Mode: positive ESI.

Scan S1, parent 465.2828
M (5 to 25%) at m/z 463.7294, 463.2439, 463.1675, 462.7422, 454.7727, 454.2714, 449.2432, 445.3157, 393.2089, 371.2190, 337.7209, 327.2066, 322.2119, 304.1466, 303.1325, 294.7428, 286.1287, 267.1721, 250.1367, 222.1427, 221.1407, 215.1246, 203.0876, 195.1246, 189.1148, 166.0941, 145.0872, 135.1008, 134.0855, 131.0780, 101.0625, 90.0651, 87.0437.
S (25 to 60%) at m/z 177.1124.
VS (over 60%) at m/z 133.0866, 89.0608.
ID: Small ions: 145.0872 C7H13O3+, 89.0608 C4H9O2+, 87.0437 C4H7O2+. Often a marker: 89.0608 (polyethylene glycol unit); isomers are possible. No confident formula. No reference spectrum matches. It comes off at 199 s.

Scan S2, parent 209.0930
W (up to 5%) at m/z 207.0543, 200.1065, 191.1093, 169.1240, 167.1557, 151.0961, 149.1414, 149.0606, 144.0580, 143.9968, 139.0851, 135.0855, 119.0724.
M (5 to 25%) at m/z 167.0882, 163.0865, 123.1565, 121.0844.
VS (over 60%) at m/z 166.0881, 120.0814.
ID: Neutral losses: HNCO to 166.0881. Candidate ion formulas, none certain: C10H13N2O3+ 0.79. Top candidate: [M+H]+ of C10H12N2O3. Under C10H13N2O3+: assigned ions: 166.0881 C9H12NO2+, 163.0865 C9H11N2O+, 120.0814 C8H10N+. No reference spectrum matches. It comes off at 152 s.

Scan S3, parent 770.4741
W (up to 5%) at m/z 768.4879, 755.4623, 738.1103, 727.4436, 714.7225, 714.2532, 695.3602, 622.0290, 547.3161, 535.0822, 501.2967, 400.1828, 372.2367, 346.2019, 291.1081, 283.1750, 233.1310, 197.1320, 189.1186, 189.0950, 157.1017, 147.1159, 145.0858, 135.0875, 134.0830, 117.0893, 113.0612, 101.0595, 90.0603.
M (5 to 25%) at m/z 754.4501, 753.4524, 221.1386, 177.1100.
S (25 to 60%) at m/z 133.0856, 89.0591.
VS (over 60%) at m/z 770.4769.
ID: Neutral losses: NH3 to 753.4524. Small ions: 157.1017 C12H13+, 113.0612 C6H9O2+, 89.0591 C4H9O2+. Often a marker: 89.0591 (polyethylene glycol unit); isomers are possible. No confident formula. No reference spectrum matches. It comes off at 188 s.

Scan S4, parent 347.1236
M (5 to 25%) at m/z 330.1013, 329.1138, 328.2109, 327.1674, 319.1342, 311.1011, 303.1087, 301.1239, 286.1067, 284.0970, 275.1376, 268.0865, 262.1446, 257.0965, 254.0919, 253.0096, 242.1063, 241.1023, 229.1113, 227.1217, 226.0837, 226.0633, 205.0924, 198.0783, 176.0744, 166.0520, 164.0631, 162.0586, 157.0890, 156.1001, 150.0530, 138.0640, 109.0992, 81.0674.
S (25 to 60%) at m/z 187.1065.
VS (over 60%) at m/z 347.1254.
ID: Tentative composition C17H19N2O6+. This scan alone may not settle the call. It comes off at 154 s.

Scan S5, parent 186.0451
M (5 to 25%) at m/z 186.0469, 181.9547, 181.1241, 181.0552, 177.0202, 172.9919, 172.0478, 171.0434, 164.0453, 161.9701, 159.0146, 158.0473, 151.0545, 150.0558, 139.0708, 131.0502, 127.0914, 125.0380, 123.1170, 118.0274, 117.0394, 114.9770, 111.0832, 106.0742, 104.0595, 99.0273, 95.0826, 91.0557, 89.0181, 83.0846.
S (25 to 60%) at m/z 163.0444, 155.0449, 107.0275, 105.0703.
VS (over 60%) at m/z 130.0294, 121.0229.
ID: No confident formula. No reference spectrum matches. It comes off at 159 s.

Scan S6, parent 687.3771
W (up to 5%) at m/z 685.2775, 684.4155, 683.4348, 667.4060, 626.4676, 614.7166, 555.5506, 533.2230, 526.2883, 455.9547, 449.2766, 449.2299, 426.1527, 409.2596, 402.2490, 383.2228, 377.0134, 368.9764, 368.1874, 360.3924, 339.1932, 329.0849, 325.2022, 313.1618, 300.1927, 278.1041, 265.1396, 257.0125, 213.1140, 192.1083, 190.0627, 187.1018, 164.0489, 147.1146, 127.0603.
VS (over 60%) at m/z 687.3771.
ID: Tentative composition C29H60NaO16+. Another ion of the same compound would help confirm this. It comes off at 180 s.

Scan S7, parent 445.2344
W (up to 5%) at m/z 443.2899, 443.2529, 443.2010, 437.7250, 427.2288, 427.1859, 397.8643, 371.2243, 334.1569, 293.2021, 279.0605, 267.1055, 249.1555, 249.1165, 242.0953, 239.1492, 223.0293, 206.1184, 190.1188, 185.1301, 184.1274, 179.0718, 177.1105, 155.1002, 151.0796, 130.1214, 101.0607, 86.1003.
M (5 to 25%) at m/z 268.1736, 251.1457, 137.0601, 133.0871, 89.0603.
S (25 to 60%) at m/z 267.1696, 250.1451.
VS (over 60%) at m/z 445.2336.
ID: Ion C24H33N2O6+, likely [M+H]+ of C24H32N2O6; structure open. Confidence 0.75. It comes off at 198 s.
Annotated peaks: 101.0607: C5H9O2+; 137.0601: C8H9O2+; 179.0718: C10H11O3+; 185.1301: C9H17N2O2+; 206.1184: C12H16NO2+; 239.1492: C10H23O6+; 250.1451: C14H20NO3+ loss of C10H13NO3; 293.2021: C20H25N2+ loss of C4H8O6; 371.2243: C23H31O4+ loss of CH2N2O2; 445.2336: C24H33N2O6+ precursor
Possible structures for C24H32N2O6 [M+H]+ (probability): JBIR-94, COc1cc(CCC(=O)NCCCCNC(=O)CCc2ccc(O)c(OC)c2)ccc1O: 0.38; something else: 0.62

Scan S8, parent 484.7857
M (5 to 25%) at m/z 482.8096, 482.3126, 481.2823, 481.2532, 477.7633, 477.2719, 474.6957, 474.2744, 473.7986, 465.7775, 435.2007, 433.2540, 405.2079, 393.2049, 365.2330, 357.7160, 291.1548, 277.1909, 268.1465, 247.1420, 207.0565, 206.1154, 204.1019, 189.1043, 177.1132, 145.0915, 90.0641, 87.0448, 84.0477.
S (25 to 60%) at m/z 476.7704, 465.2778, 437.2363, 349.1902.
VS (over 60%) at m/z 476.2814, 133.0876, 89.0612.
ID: Small ions: 89.0612 C4H9O2+, 87.0448 C4H7O2+. Often a marker: 89.0612 (polyethylene glycol unit); isomers are possible. No confident formula. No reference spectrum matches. It comes off at 199 s.

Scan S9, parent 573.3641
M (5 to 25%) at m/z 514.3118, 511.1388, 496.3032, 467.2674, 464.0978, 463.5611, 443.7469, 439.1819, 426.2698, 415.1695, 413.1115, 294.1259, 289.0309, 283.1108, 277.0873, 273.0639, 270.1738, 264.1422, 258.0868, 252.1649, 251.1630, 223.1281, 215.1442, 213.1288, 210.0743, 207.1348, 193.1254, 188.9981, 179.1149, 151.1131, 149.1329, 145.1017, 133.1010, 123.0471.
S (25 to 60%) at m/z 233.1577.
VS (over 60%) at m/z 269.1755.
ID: Ion formula C30H53O10+; adduct and structure open. This scan alone may not settle the call. Confidence 0.93. It comes off at 154 s.
Annotated peaks: 145.1017: C11H13+; 149.1329: C11H17+; 151.1131: C10H15O+; 213.1288: C15H17O+; 215.1442: C15H19O+; 269.1755: C15H25O4+; 277.0873: C18H13O3+

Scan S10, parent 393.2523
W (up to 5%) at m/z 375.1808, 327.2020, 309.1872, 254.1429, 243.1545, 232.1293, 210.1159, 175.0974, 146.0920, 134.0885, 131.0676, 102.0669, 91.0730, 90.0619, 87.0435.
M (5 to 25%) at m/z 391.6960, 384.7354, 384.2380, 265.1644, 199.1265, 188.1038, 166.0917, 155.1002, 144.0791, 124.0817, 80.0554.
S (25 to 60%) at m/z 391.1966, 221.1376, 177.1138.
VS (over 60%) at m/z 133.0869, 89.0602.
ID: Small ions: 89.0602 C4H9O2+. Often a marker: 89.0602 (polyethylene glycol unit); isomers are possible. No confident formula. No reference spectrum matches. It comes off at 196 s.

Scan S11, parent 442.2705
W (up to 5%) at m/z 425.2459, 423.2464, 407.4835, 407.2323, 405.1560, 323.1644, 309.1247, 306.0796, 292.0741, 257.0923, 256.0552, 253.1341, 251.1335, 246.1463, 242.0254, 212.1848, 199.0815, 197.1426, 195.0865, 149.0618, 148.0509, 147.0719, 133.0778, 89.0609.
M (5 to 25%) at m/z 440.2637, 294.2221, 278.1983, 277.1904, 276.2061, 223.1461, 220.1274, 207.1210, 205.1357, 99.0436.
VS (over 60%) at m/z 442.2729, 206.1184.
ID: Tentative composition C25H36N3O4+. Confidence 0.81. It comes off at 170 s.
Annotated peaks: 148.0509: C7H6N3O+; 205.1357: C12H17N2O+; 206.1184: C12H16NO2+; 223.1461: C12H19N2O2+; 246.1463: C10H20N3O4+ loss of C15H16; 253.1341: C16H17N2O+ loss of C9H19NO3; 257.0923: C14H13N2O3+ loss of C11H23NO; 294.2221: C21H28N+ loss of C4H8N2O4; 425.2459: C25H33N2O4+ loss of NH3; 442.2729: C25H36N3O4+ precursor

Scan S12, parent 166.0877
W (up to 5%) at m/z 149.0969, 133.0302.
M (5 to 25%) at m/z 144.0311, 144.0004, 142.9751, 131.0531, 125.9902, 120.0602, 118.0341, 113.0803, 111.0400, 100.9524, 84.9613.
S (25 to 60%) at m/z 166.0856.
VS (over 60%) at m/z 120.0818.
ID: Neutral losses: CH2O2 to 120.0818. Small ions: 120.0818 C8H10N+. Often a marker: 120.0818 (phenylalanine immonium); isomers are possible. No confident formula. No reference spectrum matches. It comes off at 152 s.

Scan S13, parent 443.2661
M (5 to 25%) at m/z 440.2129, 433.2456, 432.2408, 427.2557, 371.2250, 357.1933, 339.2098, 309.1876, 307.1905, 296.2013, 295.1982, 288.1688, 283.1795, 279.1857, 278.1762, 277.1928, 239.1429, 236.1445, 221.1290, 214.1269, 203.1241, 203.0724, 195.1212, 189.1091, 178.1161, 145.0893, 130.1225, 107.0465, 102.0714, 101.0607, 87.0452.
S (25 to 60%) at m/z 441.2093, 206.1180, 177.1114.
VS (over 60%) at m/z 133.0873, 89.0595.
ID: Small ions: 101.0607 C5H9O2+, 89.0595 C4H9O2+, 87.0452 C4H7O2+. Often a marker: 89.0595 (polyethylene glycol unit); isomers are possible. No confident formula. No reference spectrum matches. It comes off at 196 s.

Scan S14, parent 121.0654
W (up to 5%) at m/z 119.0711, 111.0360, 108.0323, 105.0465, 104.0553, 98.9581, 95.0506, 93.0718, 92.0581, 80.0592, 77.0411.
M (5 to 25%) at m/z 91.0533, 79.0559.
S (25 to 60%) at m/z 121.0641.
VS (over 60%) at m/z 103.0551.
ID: Ion formula C8H9O+; adduct and structure open. This scan alone may not settle the call. Confidence 0.96. It comes off at 159 s.
Annotated peaks: 95.0506: C6H7O+ loss of C2H2; 103.0551: C8H7+ loss of H2O; 121.0641: C8H9O+ precursor

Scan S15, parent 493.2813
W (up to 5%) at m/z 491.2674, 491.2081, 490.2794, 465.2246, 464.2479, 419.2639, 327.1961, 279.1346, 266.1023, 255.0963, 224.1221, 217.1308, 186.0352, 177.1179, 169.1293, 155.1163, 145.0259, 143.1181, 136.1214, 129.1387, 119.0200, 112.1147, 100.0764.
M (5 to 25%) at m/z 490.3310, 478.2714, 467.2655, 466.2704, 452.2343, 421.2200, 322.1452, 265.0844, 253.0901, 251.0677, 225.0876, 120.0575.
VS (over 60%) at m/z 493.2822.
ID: Ion C28H37N4O4+, likely [M+H]+ of C28H36N4O4; structure open. This scan alone may not settle the call. Confidence 0.78. It comes off at 167 s.
Annotated peaks: 100.0764: C5H10NO+; 120.0575: C8H8O+•; 129.1387: C7H17N2+; 143.1181: C7H15N2O+; 145.0259: C4H5N2O4+; 217.1308: C8H17N4O3+; 224.1221: C16H16O+•; 225.0876: C10H13N2O4+; 253.0901: C19H11N+•; 265.0844: C15H11N3O2+•; 266.1023: C11H14N4O4+•; 279.1346: C14H19N2O4+; 322.1452: C20H20NO3+ loss of C8H17N3O; 327.1961: C21H27O3+ loss of C7H10N4O; 466.2704: C27H36N3O4+ loss of HCN; 467.2655: C26H35N4O4+ loss of C2H2; 493.2822: C28H37N4O4+ precursor
Possible structures for C28H36N4O4 [M+H]+ (probability): O=C1C2c3cc(ccc3OC2c2ccc(O)cc2)C2CC(O)=NCCCN1CCCCNCCCN2: 0.20; O=C1CC2NCCCNCCCCN(CCCN1)C(=O)C=Cc1ccc(O)c(c1)Oc1ccc2cc1: 0.11; O=C1CC2NCCCNCCCCN(CCCN1)C(=O)C1c3c(cccc32)OC1c1ccc(O)cc1: 0.10; something else: 0.59

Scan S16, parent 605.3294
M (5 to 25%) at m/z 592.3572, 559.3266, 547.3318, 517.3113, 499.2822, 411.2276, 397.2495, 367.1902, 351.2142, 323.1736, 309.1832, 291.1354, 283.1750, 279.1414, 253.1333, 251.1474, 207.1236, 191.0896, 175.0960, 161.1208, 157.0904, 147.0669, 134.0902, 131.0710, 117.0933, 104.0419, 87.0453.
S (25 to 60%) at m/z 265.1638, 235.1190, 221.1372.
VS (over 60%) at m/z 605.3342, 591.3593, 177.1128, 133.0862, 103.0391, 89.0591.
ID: Small ions: 103.0391 C4H7O3+, 87.0453 C4H7O2+. No confident formula. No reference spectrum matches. It comes off at 185 s.

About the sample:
Species: Homo sapiens
Instrument: maXis
Study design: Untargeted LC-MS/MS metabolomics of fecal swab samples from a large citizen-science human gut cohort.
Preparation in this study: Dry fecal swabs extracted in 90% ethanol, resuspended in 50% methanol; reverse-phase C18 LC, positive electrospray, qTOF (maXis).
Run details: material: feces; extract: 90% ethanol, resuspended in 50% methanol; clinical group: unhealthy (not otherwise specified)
Study: AmericanGut3K dataset
Accession: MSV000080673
